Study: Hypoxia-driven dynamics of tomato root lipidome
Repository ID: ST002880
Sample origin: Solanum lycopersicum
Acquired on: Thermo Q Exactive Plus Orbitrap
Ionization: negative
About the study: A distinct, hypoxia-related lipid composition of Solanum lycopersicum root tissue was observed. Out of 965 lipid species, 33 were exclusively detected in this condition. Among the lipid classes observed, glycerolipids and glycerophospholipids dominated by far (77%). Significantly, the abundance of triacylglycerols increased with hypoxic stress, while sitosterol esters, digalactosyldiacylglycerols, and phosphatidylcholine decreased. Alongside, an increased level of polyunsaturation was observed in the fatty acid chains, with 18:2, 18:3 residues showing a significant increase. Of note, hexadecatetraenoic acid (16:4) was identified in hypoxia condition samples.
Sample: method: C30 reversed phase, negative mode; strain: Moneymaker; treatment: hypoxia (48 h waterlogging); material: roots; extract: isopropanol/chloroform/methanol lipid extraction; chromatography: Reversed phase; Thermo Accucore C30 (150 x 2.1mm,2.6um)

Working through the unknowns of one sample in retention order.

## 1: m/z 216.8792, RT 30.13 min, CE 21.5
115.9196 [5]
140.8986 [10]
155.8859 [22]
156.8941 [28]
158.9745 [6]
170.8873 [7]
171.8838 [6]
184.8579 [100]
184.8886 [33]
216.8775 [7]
Likely inorganic or metal-containing ion. Estimated probability 0.80. The spectrum may be mixed.

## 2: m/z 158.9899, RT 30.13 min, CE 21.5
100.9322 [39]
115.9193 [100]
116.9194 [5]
Likely inorganic or metal-containing ion. Estimated probability 0.80. The spectrum may be mixed.

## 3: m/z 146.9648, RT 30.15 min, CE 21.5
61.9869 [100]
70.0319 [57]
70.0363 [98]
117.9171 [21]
Likely inorganic or metal-containing ion. A better scan would help confirm this. Estimated probability 0.78.
